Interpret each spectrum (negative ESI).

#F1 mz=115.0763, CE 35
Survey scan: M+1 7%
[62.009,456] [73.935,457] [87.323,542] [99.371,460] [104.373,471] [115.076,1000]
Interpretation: Tentative composition C6H11O2-. A better scan would help confirm this. Much of the strong signal is not assigned to this ion. Retention time: 21.5 min.

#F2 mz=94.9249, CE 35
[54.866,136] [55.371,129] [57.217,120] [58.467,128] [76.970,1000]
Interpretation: Likely inorganic or metal-containing ion. A better scan would help confirm this. Retention time: 21.4 min.

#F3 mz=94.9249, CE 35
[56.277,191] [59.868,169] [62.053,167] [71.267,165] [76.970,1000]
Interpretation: Likely inorganic or metal-containing ion. A better scan would help confirm this. Retention time: 21.5 min.

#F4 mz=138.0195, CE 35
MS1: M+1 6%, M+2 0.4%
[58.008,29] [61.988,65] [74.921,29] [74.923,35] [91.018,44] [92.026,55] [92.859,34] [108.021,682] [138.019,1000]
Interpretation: Ion C6H4NO3-, likely [M-H]- of C6H5NO3; structure open. Retention time: 21.5 min.

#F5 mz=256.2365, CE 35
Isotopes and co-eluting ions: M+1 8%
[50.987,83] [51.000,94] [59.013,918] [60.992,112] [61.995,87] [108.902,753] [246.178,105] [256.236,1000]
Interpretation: Ion formula C16H31O2-; adduct and structure open. The selected precursor is its M+1 isotope peak. Retention time: 21.4 min.

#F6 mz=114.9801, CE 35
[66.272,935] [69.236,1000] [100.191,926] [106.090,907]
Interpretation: Tentative composition CH4ClO4-. Another ion of the same compound would help confirm this. Much of the strong signal is not assigned to this ion. The spectrum may be mixed. Retention time: 21.4 min.

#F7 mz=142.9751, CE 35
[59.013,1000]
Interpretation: Tentative composition C2H4ClO5-. Another ion of the same compound would help confirm this. The spectrum may be mixed. Retention time: 21.4 min.

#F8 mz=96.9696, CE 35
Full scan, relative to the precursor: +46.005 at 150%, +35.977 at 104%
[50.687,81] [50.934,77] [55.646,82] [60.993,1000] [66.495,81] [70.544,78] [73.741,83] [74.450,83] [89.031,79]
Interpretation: Tentative composition CH2ClO3-. A better scan would help confirm this. Retention time: 21.4 min.
Structure candidates, most likely first: Carbonic acid, O=C(O)O as [M+Cl]- 20% | chloromethanetriol, OC(O)(O)Cl as [M-H]- 8% | not listed 72%

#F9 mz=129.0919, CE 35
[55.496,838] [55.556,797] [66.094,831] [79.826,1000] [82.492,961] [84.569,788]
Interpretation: Tentative composition C7H13O2-. A better scan would help confirm this. Much of the strong signal is not assigned to this ion. The spectrum may be mixed. Retention time: 21.4 min.

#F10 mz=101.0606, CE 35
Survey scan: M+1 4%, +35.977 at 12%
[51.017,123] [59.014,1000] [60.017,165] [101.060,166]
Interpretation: Tentative composition C5H9O2-. Retention time: 21.4 min.

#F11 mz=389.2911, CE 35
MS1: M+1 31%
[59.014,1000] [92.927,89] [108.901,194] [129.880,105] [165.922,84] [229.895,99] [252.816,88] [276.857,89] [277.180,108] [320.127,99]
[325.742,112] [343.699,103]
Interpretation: Tentative composition C21H41O6-. A better scan would help confirm this. Retention time: 21.5 min.

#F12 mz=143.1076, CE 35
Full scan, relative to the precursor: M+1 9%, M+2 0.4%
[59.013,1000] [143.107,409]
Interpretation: Ion C8H15O2-, likely [M-H]- of C8H16O2; structure open. A better scan would help confirm this. Retention time: 21.5 min.
Structure candidates for C8H16O2 [M-H]-, most likely first: Hexyl acetate, CCCCCCOC(C)=O 22% | not listed 78%

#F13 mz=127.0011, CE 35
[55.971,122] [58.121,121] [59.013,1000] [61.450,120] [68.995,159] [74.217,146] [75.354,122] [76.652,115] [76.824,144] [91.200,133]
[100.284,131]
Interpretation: Tentative composition C3H2F3O2-. Much of the strong signal is not assigned to this ion. Retention time: 21.4 min.

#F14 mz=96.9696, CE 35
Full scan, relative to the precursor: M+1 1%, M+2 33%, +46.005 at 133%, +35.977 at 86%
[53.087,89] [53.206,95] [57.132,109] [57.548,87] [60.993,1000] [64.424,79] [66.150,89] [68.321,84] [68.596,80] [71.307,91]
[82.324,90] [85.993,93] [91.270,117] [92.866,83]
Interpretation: Tentative composition CH2ClO3-. A better scan would help confirm this. Retention time: 21.5 min.
Structure candidates, most likely first: Carbonic acid, O=C(O)O as [M+Cl]- 20% | chloromethanetriol, OC(O)(O)Cl as [M-H]- 5% | not listed 75%

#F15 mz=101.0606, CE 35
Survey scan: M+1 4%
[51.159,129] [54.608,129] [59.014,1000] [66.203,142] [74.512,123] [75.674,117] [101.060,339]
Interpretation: Ion C5H9O2-, likely [M-H]- of C5H10O2; structure open. A better scan would help confirm this. Retention time: 21.4 min.

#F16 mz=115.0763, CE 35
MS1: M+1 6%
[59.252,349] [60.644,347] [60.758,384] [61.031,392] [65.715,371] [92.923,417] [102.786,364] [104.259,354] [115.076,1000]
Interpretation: Tentative composition C6H11O2-. A better scan would help confirm this. Much of the strong signal is not assigned to this ion. Retention time: 21.4 min.

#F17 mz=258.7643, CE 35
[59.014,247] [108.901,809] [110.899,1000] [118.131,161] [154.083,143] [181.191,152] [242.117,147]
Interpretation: Likely inorganic or metal-containing ion. A better scan would help confirm this. Retention time: 21.5 min.

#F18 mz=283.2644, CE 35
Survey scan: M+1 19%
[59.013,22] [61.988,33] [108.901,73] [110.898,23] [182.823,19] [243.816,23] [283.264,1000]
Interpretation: Tentative composition C18H35O2-. Retention time: 21.5 min.

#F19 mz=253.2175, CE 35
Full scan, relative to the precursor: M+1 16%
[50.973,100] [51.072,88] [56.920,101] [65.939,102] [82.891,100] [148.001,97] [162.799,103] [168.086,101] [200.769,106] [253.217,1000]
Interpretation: Tentative composition C16H29O2-. Retention time: 21.4 min.

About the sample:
Sample origin: Vibrio cholerae
Acquired on: Thermo Fusion Orbitrap
Study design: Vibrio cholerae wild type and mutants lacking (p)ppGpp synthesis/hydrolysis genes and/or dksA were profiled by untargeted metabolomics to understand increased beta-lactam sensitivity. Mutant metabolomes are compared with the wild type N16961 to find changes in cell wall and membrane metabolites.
Strain: N16961 background
Method: hilic neg
Material: bacterial cells
Run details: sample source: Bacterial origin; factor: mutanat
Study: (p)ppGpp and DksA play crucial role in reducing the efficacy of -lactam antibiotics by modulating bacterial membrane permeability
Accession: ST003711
